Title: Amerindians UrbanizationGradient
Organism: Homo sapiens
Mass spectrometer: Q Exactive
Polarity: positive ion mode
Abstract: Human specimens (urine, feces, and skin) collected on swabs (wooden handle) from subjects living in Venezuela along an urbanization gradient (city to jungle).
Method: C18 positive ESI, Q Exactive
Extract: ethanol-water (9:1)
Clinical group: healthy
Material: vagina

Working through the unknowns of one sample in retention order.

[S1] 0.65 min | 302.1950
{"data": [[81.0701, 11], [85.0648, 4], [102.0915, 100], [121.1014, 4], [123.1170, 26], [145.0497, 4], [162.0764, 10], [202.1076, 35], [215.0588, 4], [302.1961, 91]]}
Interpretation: Tentatively CC1(C)CC(OC(=O)CCC(=O)O)CC(C)(C)N1CCO or a related isomer (C15H27NO5, [M+H]+).
Fragment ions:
- m/z 81.0701 C6H9+
- m/z 102.0915 C5H12NO+
- m/z 123.1170 C9H15+ loss of C6H13NO5
- m/z 162.0764 C6H12NO4+ loss of C9H16O
- m/z 202.1076 C9H16NO4+ loss of C6H12O
- m/z 302.1961 precursor
Chance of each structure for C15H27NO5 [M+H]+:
- 0.30 CC1(C)CC(O)CC(C)(C)N1CCOC(=O)CCC(=O)O
- 0.30 CC1(C)CC(OC(=O)CCC(=O)O)CC(C)(C)N1CCO
- 0.40 something else

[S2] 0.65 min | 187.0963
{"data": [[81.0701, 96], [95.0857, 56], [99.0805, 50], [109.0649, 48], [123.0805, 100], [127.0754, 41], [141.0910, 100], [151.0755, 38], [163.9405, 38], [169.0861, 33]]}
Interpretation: Mass differences fit H2O to 169.0861, 2 H2O to 151.0755, CH2O2 to 141.0910, C2H4O2 to 127.0754. By mass alone: 109.0649 C7H9O+, 99.0805 C6H11O+, 95.0857 C7H11+, 81.0701 C6H9+.

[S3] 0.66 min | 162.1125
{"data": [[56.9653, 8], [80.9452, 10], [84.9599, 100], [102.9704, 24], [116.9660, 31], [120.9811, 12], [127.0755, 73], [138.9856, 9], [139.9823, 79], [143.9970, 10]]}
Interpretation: C7H16NO3+; most likely C7H12O3 as [M+NH4]+. No structure assigned. Much of the strong signal is not assigned to this ion.

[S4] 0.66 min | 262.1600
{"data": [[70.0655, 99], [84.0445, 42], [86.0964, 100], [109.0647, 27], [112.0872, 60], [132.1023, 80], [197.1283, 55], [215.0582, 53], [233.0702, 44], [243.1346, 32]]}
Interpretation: By mass alone: 132.1023 C6H14NO2+, 86.0964 C5H12N+, 84.0445 C4H6NO+, 70.0655 C4H8N+.

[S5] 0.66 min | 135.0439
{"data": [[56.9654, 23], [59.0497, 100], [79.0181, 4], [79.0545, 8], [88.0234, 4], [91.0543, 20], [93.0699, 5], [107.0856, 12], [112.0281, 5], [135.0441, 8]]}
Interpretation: Ion formula C8H7O2+; adduct and structure open.

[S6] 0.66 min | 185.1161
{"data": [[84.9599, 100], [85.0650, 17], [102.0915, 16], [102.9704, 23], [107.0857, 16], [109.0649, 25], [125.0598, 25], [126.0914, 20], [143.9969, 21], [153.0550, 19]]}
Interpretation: C10H17O3+; most likely C10H16O3 as [M+H]+. No structure assigned. Much of the strong signal is not assigned to this ion.

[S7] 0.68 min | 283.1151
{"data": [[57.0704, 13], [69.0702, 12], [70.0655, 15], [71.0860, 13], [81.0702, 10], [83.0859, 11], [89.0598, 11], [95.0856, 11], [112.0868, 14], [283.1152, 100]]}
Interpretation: Candidate ion formulas, none certain: C10H15N6O4+ (91% of fragment height). By mass alone: 112.0868 C5H10N3+, 95.0856 C7H11+, 89.0598 C4H9O2+, 83.0859 C6H11+, 81.0702 C6H9+, 71.0860 C5H11+, 70.0655 C4H8N+, 69.0702 C5H9+, 57.0704 C4H9+.

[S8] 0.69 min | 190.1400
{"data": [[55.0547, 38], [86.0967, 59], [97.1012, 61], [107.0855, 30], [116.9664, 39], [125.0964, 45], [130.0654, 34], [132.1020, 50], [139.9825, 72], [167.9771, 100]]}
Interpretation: Unknown.

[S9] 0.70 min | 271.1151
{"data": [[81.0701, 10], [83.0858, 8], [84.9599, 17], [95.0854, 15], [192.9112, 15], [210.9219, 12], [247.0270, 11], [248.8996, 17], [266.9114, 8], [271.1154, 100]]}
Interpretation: By mass alone: 95.0854 C7H11+, 83.0858 C6H11+, 81.0701 C6H9+.

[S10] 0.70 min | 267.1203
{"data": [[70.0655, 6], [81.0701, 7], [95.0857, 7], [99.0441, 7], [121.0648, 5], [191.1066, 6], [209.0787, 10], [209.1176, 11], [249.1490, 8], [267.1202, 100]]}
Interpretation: By mass alone: 95.0857 C7H11+, 81.0701 C6H9+, 70.0655 C4H8N+.

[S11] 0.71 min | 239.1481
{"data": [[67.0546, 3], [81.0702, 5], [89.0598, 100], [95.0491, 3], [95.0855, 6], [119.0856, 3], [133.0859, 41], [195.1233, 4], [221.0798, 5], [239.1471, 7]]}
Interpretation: Likely pentaethylene glycol, OCCOCCOCCOCCOCCO (C10H22O6, [M+H]+).
Fragment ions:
- m/z 81.0702 C6H9+ loss of C4H14O6
- m/z 89.0598 C4H9O2+ (piece *CCOCCO)
- m/z 95.0855 C7H11+ loss of C3H12O6
- m/z 239.1471 precursor
Chance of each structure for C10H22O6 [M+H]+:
- 0.87 pentaethylene glycol, OCCOCCOCCOCCOCCO
- 0.13 something else

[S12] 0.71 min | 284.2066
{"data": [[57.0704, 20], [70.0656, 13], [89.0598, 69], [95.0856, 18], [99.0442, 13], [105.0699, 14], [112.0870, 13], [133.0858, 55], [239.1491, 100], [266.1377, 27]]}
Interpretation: C12H30NO6+; most likely C12H26O6 as [M+NH4]+. No structure assigned. This scan alone may not settle the call.
Fragment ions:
- m/z 57.0704 C4H9+
- m/z 89.0598 C4H9O2+ loss of C8H21NO4
- m/z 95.0856 C7H11+ loss of C5H19NO6
- m/z 99.0442 C5H7O2+ loss of C7H23NO4
- m/z 105.0699 C8H9+ loss of C4H21NO6
- m/z 239.1491 C10H23O6+ loss of C2H7N
Chance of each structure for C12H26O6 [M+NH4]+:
- 0.49 3,6,9,12,15-Pentaoxaheptadecan-1-ol, CCOCCOCCOCCOCCOCCO
- 0.51 something else

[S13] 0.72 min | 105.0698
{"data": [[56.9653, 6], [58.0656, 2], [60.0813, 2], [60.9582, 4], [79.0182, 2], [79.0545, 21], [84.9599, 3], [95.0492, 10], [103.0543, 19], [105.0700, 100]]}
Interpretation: Ion formula C8H9+; adduct and structure open.

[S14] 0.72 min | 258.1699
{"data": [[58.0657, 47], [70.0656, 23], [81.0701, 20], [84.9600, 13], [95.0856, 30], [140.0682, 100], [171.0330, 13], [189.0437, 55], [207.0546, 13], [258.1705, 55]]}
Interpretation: Ion formula probably C13H24NO4+.

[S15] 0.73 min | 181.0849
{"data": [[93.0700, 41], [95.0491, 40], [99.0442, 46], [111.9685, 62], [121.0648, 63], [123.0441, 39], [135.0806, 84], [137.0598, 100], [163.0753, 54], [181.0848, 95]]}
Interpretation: C10H13O3+; most likely C10H12O3 as [M+H]+. No structure assigned.
Fragment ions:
- m/z 93.0700 C7H9+ loss of C3H4O3
- m/z 95.0491 C6H7O+ loss of C4H6O2
- m/z 99.0442 C5H7O2+ loss of C5H6O
- m/z 121.0648 C8H9O+ loss of C2H4O2
- m/z 123.0441 C7H7O2+ loss of C3H6O
- m/z 135.0806 C9H11O+ loss of CH2O2
- m/z 137.0598 C8H9O2+ loss of C2H4O
- m/z 163.0753 C10H11O2+ loss of H2O
- m/z 181.0848 precursor

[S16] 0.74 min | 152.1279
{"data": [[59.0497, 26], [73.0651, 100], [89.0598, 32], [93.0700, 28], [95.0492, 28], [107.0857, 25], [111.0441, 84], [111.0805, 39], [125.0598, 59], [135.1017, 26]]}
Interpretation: [M+NH4]+ of C6H14O3; best candidate, uncertain: 2-(2-Ethoxyethoxy)ethanol, CCOCCOCCO. Much of the strong signal is not assigned to this ion.

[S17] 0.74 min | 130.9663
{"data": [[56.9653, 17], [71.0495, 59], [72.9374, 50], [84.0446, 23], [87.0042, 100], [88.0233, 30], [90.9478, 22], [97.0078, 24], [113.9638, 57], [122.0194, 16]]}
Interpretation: Likely iron adduct ion: FeC2H5NO2+.

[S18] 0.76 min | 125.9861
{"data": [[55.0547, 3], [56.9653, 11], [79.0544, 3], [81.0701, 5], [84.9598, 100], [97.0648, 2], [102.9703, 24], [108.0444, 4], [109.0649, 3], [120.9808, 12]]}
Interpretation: Likely calcium adduct ion: CaC3H4NO2+.

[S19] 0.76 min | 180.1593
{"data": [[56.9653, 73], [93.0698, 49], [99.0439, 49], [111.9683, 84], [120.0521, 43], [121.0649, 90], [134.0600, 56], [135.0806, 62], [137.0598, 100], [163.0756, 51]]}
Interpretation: Ion formula probably C8H22NO3+. This ion alone may not settle the call. Much of the strong signal is not assigned to this ion.

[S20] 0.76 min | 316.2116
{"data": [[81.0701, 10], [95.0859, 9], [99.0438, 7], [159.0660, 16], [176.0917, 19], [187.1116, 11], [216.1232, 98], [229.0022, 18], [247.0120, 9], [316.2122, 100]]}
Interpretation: [M+H]+ of C16H29NO5; best candidate, uncertain: COC(=O)CCC(=O)OCCN1C(C)(C)CC(O)CC1(C)C.
Fragment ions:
- m/z 81.0701 C6H9+
- m/z 95.0859 C7H11+
- m/z 99.0438 C5H7O2+
- m/z 159.0660 C7H11O4+ loss of C9H19NO
- m/z 176.0917 C7H14NO4+ loss of C9H16O
- m/z 187.1116 C13H15O+ loss of C3H15NO4
- m/z 216.1232 C10H18NO4+ loss of C6H12O
- m/z 316.2122 precursor
Chance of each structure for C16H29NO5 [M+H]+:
- 0.61 COC(=O)CCC(=O)OCCN1C(C)(C)CC(O)CC1(C)C
- 0.06 C=C(CC(=O)OC)OOCCN1C(C)(C)CC(O)CC1(C)C
- 0.03 COC(=O)CCC(=O)OCCN1C(C)(C)CCC(O)C1(C)C
- 0.30 something else

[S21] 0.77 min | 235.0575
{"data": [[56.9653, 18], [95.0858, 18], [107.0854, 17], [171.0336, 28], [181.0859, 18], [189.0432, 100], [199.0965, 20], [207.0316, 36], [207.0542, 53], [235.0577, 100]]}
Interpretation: Ion formula probably C10H12NaO5+. This scan alone may not settle the call. Much of the strong signal is not assigned to this ion.

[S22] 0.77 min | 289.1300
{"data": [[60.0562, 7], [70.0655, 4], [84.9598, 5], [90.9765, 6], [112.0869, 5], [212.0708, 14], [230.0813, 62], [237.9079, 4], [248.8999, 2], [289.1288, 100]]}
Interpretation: Ion formula probably C14H17N4O3+.
Fragment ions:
- m/z 70.0655 C4H8N+
- m/z 112.0869 C5H10N3+ loss of C9H7NO3
- m/z 212.0708 C13H10NO2+ loss of CH7N3O
- m/z 230.0813 C13H12NO3+ loss of CH5N3
- m/z 289.1288 precursor

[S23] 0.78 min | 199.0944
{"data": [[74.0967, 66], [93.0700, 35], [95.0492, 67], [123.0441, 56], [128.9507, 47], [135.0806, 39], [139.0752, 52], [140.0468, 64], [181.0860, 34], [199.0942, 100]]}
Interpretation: No annotation.

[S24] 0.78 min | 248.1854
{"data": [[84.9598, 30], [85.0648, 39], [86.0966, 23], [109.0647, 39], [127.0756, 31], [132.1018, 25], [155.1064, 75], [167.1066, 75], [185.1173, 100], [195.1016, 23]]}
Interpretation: Ion formula probably C12H26NO4+.
Fragment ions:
- m/z 85.0648 C5H9O+ loss of C7H17NO3
- m/z 109.0647 C7H9O+ loss of C5H17NO3
- m/z 127.0756 C7H11O2+ loss of C5H15NO2
- m/z 155.1064 C9H15O2+ loss of C3H11NO2
- m/z 167.1066 C10H15O2+ loss of C2H11NO2
- m/z 185.1173 C10H17O3+ loss of C2H9NO

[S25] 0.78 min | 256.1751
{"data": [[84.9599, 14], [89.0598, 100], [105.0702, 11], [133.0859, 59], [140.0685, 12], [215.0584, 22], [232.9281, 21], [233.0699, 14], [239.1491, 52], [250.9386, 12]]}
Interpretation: [M+NH4]+ of C10H22O6; best candidate, uncertain: pentaethylene glycol, OCCOCCOCCOCCOCCO.
Fragment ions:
- m/z 89.0598 C4H9O2+ loss of C6H17NO4
- m/z 105.0702 C8H9+ loss of C2H17NO6
- m/z 239.1491 C10H23O6+ loss of NH3
Chance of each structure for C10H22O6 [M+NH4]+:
- 0.52 pentaethylene glycol, OCCOCCOCCOCCOCCO
- 0.48 something else

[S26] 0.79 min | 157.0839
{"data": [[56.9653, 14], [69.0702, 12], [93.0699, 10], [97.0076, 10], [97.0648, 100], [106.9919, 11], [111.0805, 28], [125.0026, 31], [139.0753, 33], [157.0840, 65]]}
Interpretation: Ion formula probably C6H14NaO3+. This scan alone may not settle the call.

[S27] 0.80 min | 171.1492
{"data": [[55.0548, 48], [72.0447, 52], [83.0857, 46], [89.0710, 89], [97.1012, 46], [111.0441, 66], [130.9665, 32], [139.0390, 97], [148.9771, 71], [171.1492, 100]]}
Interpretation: Ion formula probably C9H19N2O+.
Fragment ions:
- m/z 55.0548 C4H7+ loss of C5H12N2O
- m/z 72.0447 C3H6NO+ loss of C6H13N
- m/z 83.0857 C6H11+ loss of C3H8N2O
- m/z 89.0710 C3H9N2O+ loss of C6H10
- m/z 97.1012 C7H13+ loss of C2H6N2O
- m/z 171.1492 precursor

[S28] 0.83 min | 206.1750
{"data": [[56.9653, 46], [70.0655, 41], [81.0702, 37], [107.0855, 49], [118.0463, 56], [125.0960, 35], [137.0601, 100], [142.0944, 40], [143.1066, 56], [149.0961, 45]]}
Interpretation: Ion formula C10H24NO3+; adduct and structure open.

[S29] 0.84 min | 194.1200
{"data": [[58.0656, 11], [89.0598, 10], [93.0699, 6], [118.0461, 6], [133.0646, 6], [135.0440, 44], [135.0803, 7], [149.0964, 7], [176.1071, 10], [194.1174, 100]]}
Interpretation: By mass alone: 89.0598 C4H9O2+, 58.0656 C3H8N+.

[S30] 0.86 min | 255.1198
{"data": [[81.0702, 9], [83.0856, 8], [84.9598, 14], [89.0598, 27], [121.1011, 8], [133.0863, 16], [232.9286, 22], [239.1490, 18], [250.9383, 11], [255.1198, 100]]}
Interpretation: By mass alone: 89.0598 C4H9O2+, 83.0856 C6H11+, 81.0702 C6H9+.

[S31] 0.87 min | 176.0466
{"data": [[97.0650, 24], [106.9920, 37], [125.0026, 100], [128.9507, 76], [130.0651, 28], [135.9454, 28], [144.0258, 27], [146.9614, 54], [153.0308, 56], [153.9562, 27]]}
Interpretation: By mass alone: 97.0650 C6H9O+.

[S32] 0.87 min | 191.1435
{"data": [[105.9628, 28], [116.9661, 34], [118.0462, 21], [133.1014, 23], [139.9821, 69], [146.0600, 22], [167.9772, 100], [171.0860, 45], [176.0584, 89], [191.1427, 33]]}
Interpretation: Ion formula probably C13H19O+. Much of the strong signal is not assigned to this ion.

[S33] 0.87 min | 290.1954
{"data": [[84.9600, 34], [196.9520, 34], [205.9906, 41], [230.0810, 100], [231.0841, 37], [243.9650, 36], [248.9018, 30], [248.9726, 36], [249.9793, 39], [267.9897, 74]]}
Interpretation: Ion formula probably C14H28NO5+. This scan alone may not settle the call. Much of the strong signal is not assigned to this ion.

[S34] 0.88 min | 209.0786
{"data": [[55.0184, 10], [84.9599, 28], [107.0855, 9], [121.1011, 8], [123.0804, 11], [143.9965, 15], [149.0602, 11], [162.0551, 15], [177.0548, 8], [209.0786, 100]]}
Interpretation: Ion formula C9H14NaO4+; adduct and structure open. This ion alone may not settle the call.
